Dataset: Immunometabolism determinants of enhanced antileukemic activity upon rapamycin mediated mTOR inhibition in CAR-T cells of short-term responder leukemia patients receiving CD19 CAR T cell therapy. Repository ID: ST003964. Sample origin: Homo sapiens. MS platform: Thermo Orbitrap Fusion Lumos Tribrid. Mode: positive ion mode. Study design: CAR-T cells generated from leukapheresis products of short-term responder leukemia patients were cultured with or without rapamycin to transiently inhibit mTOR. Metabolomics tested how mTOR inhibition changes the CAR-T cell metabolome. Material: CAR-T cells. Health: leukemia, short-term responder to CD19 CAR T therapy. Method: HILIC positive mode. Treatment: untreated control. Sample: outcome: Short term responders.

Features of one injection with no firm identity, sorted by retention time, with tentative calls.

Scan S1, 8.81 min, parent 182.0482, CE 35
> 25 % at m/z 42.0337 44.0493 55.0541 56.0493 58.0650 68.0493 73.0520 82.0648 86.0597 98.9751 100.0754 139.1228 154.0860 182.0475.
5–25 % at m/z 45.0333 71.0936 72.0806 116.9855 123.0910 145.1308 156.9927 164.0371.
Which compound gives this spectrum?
[M+H]+ of C5H11NO4S; best candidate, uncertain: 2-(2-oxopropylamino)ethanesulfonic acid, CC(=O)CNCCS(=O)(=O)O. Likely class: Organic sulfonic acids and derivatives. (p = 0.69).
Assigned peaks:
42.0337 C2H4N+
44.0493 C2H6N+
45.0333 C2H5O+
55.0541 C4H7+
56.0493 C3H6N+
58.0650 C3H8N+
68.0493 C4H6N+
72.0806 C4H10N+
82.0648 C5H8N+ (H4O4S lost)
86.0597 C4H8NO+ (CH4O3S lost)
98.9751 H3O4S+ (C5H9N lost)
100.0754 C5H10NO+ (H2O3S lost)
164.0371 C5H10NO3S+ (H2O lost)
182.0475 C5H12NO4S+ precursor
Candidates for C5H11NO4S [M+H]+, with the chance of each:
2-(2-oxopropylamino)ethanesulfonic acid, CC(=O)CNCCS(=O)(=O)O (69%)
something else (31%)

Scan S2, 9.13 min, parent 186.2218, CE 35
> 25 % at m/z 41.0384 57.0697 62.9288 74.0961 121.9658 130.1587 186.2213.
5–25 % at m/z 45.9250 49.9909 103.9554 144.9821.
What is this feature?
Composition C12H28N+; not identified further.

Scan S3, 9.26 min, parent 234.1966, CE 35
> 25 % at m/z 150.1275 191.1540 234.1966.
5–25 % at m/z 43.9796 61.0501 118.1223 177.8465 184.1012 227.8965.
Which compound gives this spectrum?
Best ion formula, uncertain: C14H24N3+. This scan alone may not settle the call. (p = 0.88).
Assigned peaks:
150.1275 C10H16N+ (C4H8N2 lost)
191.1540 C12H19N2+ (C2H5N lost)
234.1966 C14H24N3+ precursor

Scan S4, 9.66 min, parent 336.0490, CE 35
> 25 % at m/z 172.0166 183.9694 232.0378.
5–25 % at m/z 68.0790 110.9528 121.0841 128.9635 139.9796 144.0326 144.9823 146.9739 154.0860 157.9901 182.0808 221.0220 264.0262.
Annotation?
Small ions: 154.0860 C8H12NO2+.

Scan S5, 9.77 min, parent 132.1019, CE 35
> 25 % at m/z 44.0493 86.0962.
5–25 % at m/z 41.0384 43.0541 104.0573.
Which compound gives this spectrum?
[M+H]+ of C6H13NO2; probably Leucine, CC(C)CC(N)C(=O)O or a near isomer. Likely class: Carboxylic acids and derivatives. (p = 0.80).
Assigned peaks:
41.0384 C3H5+ (C3H9NO2 lost)
43.0541 C3H7+ (C3H7NO2 lost)
44.0493 C2H6N+ (C4H8O2 lost)
86.0962 C5H12N+ (CH2O2 lost)
Candidates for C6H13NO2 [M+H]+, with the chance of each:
Leucine, CC(C)CC(N)C(=O)O (80%)
something else (20%)

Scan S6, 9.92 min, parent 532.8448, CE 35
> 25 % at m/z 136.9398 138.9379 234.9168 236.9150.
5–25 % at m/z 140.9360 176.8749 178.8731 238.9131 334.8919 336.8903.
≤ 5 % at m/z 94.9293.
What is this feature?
Likely inorganic or metal-containing ion. (p = 0.80)

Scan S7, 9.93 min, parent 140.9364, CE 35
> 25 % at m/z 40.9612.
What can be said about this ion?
Likely inorganic or metal-containing ion. (p = 0.65)

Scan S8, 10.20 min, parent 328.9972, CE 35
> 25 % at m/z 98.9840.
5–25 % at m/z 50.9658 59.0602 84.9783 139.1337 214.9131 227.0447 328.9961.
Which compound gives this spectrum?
Likely inorganic or metal-containing ion. (p = 0.65)

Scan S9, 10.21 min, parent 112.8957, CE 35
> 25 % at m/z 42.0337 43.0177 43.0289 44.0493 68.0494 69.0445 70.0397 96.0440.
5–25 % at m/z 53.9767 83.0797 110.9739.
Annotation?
No confident match or formula.

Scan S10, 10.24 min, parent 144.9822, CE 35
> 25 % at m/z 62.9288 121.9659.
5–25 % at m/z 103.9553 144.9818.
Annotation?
Likely inorganic or metal-containing ion. (p = 0.80)

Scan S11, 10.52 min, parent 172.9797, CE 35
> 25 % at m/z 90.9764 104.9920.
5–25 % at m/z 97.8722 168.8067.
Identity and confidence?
Likely inorganic or metal-containing ion. (p = 0.65)

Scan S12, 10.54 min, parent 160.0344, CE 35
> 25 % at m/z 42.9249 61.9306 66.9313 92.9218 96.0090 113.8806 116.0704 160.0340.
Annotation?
Likely inorganic or metal-containing ion. (p = 0.65)

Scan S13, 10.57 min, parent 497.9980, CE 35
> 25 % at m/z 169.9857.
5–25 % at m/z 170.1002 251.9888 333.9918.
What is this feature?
Formula candidates: C10H18N3O14P2S+ (score 0.16, explains 83%).

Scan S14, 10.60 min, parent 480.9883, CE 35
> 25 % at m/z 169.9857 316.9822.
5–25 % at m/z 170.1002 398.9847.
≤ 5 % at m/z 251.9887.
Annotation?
Likely inorganic or metal-containing ion. (p = 0.80)

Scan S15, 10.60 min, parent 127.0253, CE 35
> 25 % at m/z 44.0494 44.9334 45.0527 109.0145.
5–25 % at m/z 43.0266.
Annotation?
Composition C2H8NO3S+; not identified further. What was isolated is the M+1 isotope of that ion.

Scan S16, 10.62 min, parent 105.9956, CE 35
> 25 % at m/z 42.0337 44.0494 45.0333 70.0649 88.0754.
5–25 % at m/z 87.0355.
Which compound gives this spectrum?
Small ions: 42.0337 C2H4N+.
